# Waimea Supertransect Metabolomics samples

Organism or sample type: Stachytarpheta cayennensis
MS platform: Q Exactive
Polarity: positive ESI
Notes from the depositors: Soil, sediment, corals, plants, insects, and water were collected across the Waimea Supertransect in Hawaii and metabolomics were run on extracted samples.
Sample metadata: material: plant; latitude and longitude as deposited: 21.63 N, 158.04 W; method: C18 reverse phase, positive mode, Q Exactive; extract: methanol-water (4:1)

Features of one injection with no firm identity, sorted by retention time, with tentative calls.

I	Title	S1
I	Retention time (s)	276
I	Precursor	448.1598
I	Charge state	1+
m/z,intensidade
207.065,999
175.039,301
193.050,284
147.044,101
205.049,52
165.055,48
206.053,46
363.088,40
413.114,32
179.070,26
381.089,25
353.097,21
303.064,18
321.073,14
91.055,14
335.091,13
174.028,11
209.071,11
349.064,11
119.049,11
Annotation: Likely formula C22H22O9 ([M+NH4]+, ion C22H26NO9+).
Chance of each structure for C22H22O9 [M+NH4]+: COc1cc(C=CC(=O)Oc2c(OC)cc(C=CC(=O)O)cc2OC)cc(OC)c1O 21%; not listed 79%
Peaks: 147.044 C9H7O2+; 165.055 C9H9O3+; 175.039 C10H7O3+; 193.050 C10H9O4+; 205.049 C11H9O4+; 207.065 C11H11O4+; 363.088 C21H15O6+ (loss of CH11NO3)

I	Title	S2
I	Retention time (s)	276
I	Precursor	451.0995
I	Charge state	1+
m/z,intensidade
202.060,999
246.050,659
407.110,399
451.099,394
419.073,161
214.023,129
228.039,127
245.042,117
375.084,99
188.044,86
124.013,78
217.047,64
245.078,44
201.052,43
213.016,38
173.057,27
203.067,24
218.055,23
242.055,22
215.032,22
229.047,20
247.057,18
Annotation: Likely formula C22H20O9 ([M+Na]+, ion C22H20NaO9+).
Peaks: 201.052 C10H10NaO3+; 202.060 C10H11NaO3+•; 214.023 C10H7NaO4+•; 217.047 C10H10NaO4+; 228.039 C11H9NaO4+•; 245.042 C11H10NaO5+; 245.078 C12H14NaO4+; 246.050 C11H11NaO5+•; 375.084 C20H16NaO6+ (loss of C2H4O3); 407.110 C21H20NaO7+ (loss of CO2); 419.073 C21H16NaO8+ (loss of CH4O); 451.099 precursor

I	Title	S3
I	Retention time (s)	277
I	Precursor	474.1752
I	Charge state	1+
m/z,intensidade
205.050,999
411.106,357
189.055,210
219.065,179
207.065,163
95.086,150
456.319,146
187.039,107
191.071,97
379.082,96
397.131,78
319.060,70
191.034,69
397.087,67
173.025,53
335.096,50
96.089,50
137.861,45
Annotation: Likely formula C24H24O9 ([M+NH4]+, ion C24H28NO9+).
Peaks: 95.086 C7H11+; 187.039 C11H7O3+; 189.055 C11H9O3+; 191.034 C10H7O4+; 191.071 C11H11O3+; 205.050 C11H9O4+; 207.065 C11H11O4+; 219.065 C12H11O4+; 379.082 C21H15O7+ (loss of C3H13NO2)

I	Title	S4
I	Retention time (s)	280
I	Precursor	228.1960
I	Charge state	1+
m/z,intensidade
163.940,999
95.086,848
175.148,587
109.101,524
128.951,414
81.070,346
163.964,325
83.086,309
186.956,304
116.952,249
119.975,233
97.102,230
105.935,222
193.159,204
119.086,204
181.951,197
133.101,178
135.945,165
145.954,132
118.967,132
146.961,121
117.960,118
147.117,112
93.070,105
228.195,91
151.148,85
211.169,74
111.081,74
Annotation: The ion is C13H26NO2+.
Peaks: 81.070 C6H9+; 83.086 C6H11+; 93.070 C7H9+; 95.086 C7H11+; 97.102 C7H13+; 109.101 C8H13+; 111.081 C7H11O+; 119.086 C9H11+; 133.101 C10H13+ (loss of C3H13NO2); 147.117 C11H15+ (loss of C2H11NO2); 151.148 C11H19+ (loss of C2H7NO2); 175.148 C13H19+ (loss of 2 H2O + NH3); 193.159 C13H21O+ (loss of H2O + NH3); 211.169 C13H23O2+ (loss of NH3); 228.195 precursor

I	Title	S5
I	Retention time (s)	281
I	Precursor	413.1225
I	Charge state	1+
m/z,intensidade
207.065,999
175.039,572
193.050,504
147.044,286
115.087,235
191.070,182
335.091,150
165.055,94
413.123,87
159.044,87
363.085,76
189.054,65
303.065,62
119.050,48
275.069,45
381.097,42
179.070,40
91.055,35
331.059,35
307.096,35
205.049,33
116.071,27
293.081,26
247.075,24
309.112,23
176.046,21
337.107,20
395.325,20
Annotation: Ion formula probably C22H21O8+.
Peaks: 119.050 C8H7O+; 147.044 C9H7O2+; 159.044 C10H7O2+; 165.055 C9H9O3+; 175.039 C10H7O3+; 189.054 C11H9O3+; 191.070 C11H11O3+; 193.050 C10H9O4+; 207.065 C11H11O4+; 303.065 C19H11O4+; 335.091 C20H15O5+ (loss of C2H6O3); 381.097 C21H17O7+ (loss of CH4O); 413.123 precursor

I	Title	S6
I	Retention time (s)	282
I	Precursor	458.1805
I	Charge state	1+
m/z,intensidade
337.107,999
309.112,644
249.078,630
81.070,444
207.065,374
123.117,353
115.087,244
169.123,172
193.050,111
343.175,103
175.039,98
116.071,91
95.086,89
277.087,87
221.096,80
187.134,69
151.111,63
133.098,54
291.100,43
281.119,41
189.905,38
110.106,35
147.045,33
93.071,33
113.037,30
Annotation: Low-mass fragments fit 169.123 C10H17O2+, 123.117 C9H15+, 116.071 C5H10NO2+, 115.087 C5H11N2O+, 95.086 C7H11+, 81.070 C6H9+.

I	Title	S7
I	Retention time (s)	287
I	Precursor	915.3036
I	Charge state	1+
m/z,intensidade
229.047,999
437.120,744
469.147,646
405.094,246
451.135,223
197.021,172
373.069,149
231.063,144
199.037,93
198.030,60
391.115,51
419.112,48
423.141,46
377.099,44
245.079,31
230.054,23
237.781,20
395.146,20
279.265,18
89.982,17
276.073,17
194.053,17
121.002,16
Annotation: Ion formula probably C46H52NaO18+.
Peaks: 197.021 C10H6NaO3+; 199.037 C10H8NaO3+; 229.047 C11H10NaO4+; 231.063 C11H12NaO4+; 373.069 C20H14NaO6+; 377.099 C20H18NaO6+; 391.115 C21H20NaO6+; 405.094 C21H18NaO7+; 423.141 C22H24NaO7+; 437.120 C22H22NaO8+; 451.135 C32H19O3+; 469.147 C23H26NaO9+

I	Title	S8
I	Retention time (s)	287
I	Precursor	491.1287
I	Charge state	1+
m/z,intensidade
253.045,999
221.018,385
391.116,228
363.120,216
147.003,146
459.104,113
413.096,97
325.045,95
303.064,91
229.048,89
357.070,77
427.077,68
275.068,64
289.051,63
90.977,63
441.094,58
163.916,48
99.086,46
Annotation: Neutral losses: CH4O to 459.104.

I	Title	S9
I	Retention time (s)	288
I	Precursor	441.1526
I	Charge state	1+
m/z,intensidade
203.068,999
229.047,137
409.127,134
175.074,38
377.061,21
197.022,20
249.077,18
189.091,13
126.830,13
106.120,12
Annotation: Ion formula probably C22H26NaO8+. This scan alone may not settle the call.
Peaks: 203.068 C10H12NaO3+; 229.047 C11H10NaO4+; 409.127 C21H22NaO7+ (loss of CH4O)

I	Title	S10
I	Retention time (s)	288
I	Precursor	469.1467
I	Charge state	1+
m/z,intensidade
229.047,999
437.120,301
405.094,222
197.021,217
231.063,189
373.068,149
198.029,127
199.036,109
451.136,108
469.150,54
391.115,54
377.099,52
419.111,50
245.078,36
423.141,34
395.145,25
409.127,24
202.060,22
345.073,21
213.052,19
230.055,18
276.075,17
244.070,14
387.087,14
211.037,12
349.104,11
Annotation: Ion formula probably C23H26NaO9+. May be an in-source fragment.
Peaks: 197.021 C10H6NaO3+; 198.029 C10H7NaO3+•; 199.036 C10H8NaO3+; 229.047 C11H10NaO4+; 231.063 C11H12NaO4+; 377.099 C20H18NaO6+ (loss of C3H8O3); 391.115 C21H20NaO6+ (loss of C2H6O3); 437.120 C22H22NaO8+ (loss of CH4O); 451.136 C23H24NaO8+ (loss of H2O); 469.150 precursor

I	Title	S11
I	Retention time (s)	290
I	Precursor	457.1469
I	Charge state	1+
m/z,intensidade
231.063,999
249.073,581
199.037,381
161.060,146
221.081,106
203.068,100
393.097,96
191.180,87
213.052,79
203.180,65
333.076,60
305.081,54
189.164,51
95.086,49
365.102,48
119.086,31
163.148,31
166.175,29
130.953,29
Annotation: Likely formula C22H26O9 ([M+Na]+, ion C22H26NaO9+).
Peaks: 95.086 C7H11+; 161.060 C10H9O2+; 189.164 C14H21+; 191.180 C14H23+; 199.037 C10H8NaO3+; 203.068 C10H12NaO3+; 203.180 C15H23+; 213.052 C11H10NaO3+; 221.081 C12H13O4+; 231.063 C11H12NaO4+; 249.073 C11H14NaO5+; 305.081 C19H13O4+; 333.076 C20H13O5+; 365.102 C21H17O6+ (loss of CH9NaO3)

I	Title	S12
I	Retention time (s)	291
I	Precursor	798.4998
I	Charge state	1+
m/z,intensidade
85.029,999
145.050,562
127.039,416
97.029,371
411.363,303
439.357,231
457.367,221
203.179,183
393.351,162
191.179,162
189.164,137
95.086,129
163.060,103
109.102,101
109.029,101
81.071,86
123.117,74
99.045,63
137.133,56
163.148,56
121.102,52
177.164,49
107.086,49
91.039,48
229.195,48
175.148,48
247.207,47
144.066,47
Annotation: Tentatively CC1(C)CCC2(C(=O)O)CCC3(C)C(=CCC4C5(C)CCC(OC6OC(COC7OC(CO)C(O)C(O)C7O)C(O)C(O)C6O)C(C)(C)C5CCC43C)C2C1 or a related isomer (C42H68O13, [M+NH4]+). Class: Prenol lipids.
Chance of each structure for C42H68O13 [M+NH4]+: CC1(C)CCC2(C(=O)O)CCC3(C)C(=CCC4C5(C)CCC(OC6OC(CO)C(OC7OC(CO)C(O)C(O)C7O)C(O)C6O)C(C)(C)C5CCC43C)C2C1 5%; Acutoside a, CC1(C)CCC2(C(=O)O)CCC3(C)C(=CCC4C5(C)CCC(OC6OC(CO)C(O)C(O)C6OC6OC(CO)C(O)C(O)C6O)C(C)(C)C5CCC43C)C2C1 5%; CC1(C)CCC2(C(=O)OC3OC(COC4OC(CO)C(O)C(O)C4O)C(O)C(O)C3O)CCC3(C)C(=CCC4C5(C)CCC(O)C(C)(C)C5CCC43C)C2C1 5%; CC1(C)CCC2(C(=O)O)CCC3(C)C(=CCC4C5(C)CCC(OC6OC(COC7OC(CO)C(O)C(O)C7O)C(O)C(O)C6O)C(C)(C)C5CCC43C)C2C1 3%; not listed 82%
Peaks: 81.071 C6H9+; 85.029 C4H5O2+; 91.039 C3H7O3+; 95.086 C7H11+; 97.029 C5H5O2+; 99.045 C5H7O2+; 107.086 C8H11+; 109.029 C6H5O2+; 109.102 C8H13+; 121.102 C9H13+; 123.117 C9H15+; 127.039 C6H7O3+; 137.133 C10H17+; 145.050 C6H9O4+; 163.060 C6H11O5+; 163.148 C12H19+; 175.148 C13H19+; 177.164 C13H21+; 189.164 C14H21+; 191.179 C14H23+; 203.179 C15H23+; 229.195 C17H25+; 247.207 C17H27O+; 411.363 C29H47O+; 439.357 C30H47O2+; 457.367 C30H49O3+

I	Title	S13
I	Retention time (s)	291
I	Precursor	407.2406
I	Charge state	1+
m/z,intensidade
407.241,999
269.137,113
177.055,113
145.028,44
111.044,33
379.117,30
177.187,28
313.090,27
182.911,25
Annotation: Candidate ion formulas, none certain: C21H36NaO6+ (score 0.13, explains 62%). Low-mass fragments fit 111.044 C6H7O2+.

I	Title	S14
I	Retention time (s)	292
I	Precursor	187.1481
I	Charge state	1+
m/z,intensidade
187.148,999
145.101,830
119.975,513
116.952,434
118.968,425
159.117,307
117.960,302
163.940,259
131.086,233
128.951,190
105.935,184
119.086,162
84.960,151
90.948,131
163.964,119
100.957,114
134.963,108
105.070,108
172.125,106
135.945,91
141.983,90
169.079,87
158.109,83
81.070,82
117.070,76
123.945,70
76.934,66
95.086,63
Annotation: Ion formula probably C14H19+. Much of the strong signal is not assigned to this ion.

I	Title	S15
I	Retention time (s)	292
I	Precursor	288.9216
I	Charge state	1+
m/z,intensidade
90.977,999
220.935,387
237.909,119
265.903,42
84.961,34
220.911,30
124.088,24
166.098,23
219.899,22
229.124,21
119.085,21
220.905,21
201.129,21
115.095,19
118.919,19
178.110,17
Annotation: Likely inorganic or metal-containing ion.

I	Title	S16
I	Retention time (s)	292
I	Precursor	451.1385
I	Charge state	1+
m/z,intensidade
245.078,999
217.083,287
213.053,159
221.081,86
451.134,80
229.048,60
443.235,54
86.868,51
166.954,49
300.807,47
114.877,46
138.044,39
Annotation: Likely formula C23H24O8 ([M+Na]+, ion C23H24NaO8+).
Peaks: 213.053 C11H10NaO3+; 221.081 C12H13O4+; 229.048 C11H10NaO4+; 245.078 C12H14NaO4+; 451.134 precursor

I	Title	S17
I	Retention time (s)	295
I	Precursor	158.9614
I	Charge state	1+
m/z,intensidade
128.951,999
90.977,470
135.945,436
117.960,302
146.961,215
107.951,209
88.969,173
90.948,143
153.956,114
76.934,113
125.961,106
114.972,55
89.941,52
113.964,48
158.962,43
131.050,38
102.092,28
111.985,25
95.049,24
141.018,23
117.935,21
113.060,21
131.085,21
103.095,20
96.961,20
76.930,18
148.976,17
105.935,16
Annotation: Likely inorganic or metal-containing ion.

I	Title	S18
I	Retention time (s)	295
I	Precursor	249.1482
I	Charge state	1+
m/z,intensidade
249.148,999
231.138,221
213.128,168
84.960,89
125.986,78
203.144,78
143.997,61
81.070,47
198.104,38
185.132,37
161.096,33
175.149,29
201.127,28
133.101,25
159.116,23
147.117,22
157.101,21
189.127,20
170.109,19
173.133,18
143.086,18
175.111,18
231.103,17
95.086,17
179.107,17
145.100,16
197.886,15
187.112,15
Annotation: Likely formula C15H20O3 ([M+H]+, ion C15H21O3+).
Chance of each structure for C15H20O3 [M+H]+: Cc1cc2c(c(C)c1CCO)C(=O)C(C)(C)C2O 18%; Pterosin A, Cc1cc2c(c(C)c1CCO)C(=O)C(C)(CO)C2 14%; Onitin, Cc1c(O)c2c(c(C)c1CCO)C(=O)C(C)(C)C2 14%; Cc1c(CCO)c(CO)cc2c1CC(C)(C)C2=O 6%; Strossmayerin, Cc1c2c(c(O)c3c1CC(C)(CO)C3)COCC2 6%; not listed 42%
Peaks: 81.070 C6H9+; 95.086 C7H11+; 133.101 C10H13+; 143.086 C11H11+; 145.100 C11H13+; 147.117 C11H15+; 157.101 C12H13+ (loss of C3H8O3); 161.096 C11H13O+ (loss of C4H8O2); 173.133 C13H17+ (loss of C2H4O3); 175.111 C12H15O+ (loss of C3H6O2); 175.149 C13H19+ (loss of C2H2O3); 179.107 C11H15O2+ (loss of C4H6O); 185.132 C14H17+ (loss of CH2O2 + H2O); 187.112 C13H15O+ (loss of C2H6O2); 189.127 C13H17O+ (loss of C2H4O2); 198.104 C14H14O+•; 201.127 C14H17O+ (loss of CH4O2); 203.144 C14H19O+ (loss of CH2O2); 213.128 C15H17O+ (loss of 2 H2O); 231.138 C15H19O2+ (loss of H2O); 249.148 precursor

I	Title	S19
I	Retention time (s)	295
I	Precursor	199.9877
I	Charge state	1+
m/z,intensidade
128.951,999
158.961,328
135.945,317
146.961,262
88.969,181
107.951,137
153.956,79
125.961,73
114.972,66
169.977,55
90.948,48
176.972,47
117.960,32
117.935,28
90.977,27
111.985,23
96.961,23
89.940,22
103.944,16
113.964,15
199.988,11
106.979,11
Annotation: Likely inorganic or metal-containing ion.
